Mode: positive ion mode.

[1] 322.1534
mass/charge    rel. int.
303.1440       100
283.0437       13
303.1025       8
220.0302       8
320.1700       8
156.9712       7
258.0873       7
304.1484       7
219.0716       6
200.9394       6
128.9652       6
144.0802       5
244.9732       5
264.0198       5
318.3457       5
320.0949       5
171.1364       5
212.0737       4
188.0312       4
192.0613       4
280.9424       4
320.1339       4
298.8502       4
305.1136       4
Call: Best ion formula, uncertain: C19H20N3O2+. This scan alone may not settle the call. Retention 2.1 min.

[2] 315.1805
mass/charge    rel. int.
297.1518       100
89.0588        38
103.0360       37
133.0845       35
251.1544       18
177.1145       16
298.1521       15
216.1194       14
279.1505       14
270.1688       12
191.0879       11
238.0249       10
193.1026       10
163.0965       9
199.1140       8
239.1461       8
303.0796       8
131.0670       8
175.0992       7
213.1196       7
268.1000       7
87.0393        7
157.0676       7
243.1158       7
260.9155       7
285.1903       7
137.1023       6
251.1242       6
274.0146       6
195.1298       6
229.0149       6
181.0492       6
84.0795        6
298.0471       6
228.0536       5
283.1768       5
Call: Mass differences fit NH3 to 298.1521. Small ions: 89.0588 C4H9O2+. Formula: undetermined. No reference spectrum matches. Retention 2.2 min.

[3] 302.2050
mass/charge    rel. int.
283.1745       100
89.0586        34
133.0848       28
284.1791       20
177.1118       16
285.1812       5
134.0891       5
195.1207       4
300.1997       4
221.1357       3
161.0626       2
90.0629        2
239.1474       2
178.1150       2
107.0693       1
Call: Likely magnesium adduct ion: MgC16H31O2Na+. Retention 2.2 min.

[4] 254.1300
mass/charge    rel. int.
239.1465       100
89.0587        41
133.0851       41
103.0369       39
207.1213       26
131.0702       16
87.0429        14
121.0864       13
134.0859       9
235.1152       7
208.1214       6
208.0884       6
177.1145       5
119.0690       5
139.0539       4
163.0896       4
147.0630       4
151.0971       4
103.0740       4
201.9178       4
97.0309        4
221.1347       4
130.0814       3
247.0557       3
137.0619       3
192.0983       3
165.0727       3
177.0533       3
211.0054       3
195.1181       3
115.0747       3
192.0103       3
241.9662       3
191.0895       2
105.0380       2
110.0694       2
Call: Formula: undetermined. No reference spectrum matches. Retention 1.9 min.

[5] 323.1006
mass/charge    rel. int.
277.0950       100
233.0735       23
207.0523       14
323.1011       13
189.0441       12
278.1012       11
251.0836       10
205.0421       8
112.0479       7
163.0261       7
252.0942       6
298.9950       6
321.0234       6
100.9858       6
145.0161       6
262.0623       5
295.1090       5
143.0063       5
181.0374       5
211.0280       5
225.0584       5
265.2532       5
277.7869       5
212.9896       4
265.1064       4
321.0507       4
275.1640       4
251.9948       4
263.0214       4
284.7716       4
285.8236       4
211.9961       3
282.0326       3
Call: Likely metal adduct ion. Retention 1.8 min.

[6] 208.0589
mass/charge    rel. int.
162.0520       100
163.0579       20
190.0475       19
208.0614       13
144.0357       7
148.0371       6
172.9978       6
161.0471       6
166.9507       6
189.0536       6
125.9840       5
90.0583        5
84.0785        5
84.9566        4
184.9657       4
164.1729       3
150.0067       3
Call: Best ion formula, uncertain: C10H10NO4+. This scan alone may not settle the call. Retention 2.1 min.

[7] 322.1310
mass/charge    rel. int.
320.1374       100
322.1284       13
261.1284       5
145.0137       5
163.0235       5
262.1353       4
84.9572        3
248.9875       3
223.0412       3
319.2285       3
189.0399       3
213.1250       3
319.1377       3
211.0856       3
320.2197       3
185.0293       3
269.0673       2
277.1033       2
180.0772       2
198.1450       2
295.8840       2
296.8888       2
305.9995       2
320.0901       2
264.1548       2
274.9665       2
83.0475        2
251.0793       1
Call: Best ion formula, uncertain: C17H16N5O2+. This scan alone may not settle the call. Retention 2.2 min.

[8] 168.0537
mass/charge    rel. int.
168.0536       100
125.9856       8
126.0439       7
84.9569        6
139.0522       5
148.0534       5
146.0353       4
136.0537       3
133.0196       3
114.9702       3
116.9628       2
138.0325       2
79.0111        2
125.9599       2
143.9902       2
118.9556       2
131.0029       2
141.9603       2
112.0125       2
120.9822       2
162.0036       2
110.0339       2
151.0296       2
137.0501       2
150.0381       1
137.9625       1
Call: Mass differences fit C2H2O to 126.0439. Formula: undetermined. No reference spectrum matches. Retention 2.2 min.

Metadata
Organism or sample type: Homo sapiens
Mass spectrometer: maXis impact HD
Preparation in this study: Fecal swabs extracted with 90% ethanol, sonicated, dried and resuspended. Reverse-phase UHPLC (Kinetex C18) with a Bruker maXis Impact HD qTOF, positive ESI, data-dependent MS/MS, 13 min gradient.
Extract: 90% ethanol-water
Material: stool (fecal swab)
Method: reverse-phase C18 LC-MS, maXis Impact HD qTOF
Title: American Gut Phase 1 - Metabolomics
Keywords: human, stool, fecal, metabolome
